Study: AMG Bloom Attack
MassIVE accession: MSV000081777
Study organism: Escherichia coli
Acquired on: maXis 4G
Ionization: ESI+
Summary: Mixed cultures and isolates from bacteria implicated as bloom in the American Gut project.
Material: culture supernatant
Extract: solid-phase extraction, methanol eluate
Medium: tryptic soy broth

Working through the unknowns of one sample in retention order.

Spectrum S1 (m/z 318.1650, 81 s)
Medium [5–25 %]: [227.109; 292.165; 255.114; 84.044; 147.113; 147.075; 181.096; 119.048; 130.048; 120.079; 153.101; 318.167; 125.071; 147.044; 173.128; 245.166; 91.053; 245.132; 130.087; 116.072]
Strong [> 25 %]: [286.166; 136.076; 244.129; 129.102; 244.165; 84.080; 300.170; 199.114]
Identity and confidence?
Ion formula probably C13H24N3O6+. The call may need more than this one scan.
Assigned peaks: 84.044: C4H6NO+; 84.080: C5H10N+; 91.053: C7H7+; 116.072: C5H10NO2+; 119.048: C8H7O+; 120.079: C8H10N+; 125.071: C6H9N2O+; 129.102: C6H13N2O+; 130.048: C5H8NO3+; 130.087: C6H12NO2+; 136.076: C8H10NO+; 147.044: C9H7O2+; 147.075: C5H11N2O3+; 147.113: C6H15N2O2+; 153.101: C8H13N2O+; 173.128: C8H17N2O2+; 181.096: C9H13N2O2+; 244.129: C10H18N3O4+ (loss of C3H6O2); 244.165: C11H22N3O3+ (loss of C2H2O3); 318.167: precursor

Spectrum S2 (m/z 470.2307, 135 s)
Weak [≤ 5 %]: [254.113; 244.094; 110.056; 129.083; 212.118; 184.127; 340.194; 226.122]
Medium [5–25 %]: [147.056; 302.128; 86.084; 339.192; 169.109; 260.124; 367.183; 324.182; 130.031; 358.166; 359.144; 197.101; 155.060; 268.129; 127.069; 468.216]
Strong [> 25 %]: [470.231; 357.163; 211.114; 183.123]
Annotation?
Formula candidates: C22H36N3O6S+, score 0.18.

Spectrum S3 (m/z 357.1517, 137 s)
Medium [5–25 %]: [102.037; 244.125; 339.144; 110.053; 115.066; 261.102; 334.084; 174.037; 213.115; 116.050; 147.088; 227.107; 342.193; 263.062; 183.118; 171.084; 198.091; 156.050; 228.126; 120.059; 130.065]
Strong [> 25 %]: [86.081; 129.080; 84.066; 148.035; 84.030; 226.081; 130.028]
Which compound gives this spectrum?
Small ions: 130.065 C9H8N+, 116.050 C8H6N+.

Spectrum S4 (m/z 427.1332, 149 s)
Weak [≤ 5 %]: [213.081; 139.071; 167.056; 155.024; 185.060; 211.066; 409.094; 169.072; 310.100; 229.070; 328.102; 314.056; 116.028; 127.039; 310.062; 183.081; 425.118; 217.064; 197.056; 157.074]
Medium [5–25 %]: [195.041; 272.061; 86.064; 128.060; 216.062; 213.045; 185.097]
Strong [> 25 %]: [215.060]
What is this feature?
No confident match or formula.

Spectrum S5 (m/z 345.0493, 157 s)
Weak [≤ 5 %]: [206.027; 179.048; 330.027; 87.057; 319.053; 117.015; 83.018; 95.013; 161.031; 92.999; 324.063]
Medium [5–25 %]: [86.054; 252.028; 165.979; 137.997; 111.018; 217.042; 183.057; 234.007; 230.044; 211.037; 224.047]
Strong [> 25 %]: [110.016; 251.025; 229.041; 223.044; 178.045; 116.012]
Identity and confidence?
Formula candidates: C11H13N4O7S+, score 0.16.

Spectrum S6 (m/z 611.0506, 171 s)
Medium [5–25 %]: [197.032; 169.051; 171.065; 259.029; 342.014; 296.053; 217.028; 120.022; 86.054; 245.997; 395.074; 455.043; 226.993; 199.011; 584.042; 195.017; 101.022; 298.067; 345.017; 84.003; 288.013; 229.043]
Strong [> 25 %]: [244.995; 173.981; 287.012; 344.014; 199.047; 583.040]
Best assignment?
Formula candidates: C16H25N2O19P2+, score 0.09.

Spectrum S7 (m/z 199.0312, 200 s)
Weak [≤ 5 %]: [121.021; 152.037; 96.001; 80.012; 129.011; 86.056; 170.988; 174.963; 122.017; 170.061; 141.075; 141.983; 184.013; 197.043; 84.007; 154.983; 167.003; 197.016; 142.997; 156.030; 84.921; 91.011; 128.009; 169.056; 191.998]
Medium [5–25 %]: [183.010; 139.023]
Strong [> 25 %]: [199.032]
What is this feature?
Small ions: 84.007 C3H2NO2+.

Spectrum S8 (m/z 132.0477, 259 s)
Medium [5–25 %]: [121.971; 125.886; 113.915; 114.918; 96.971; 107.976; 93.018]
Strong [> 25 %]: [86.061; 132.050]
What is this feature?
Small ions: 86.061 C4H8NO+. Formula candidates: C5H10NOS+, score 0.09.
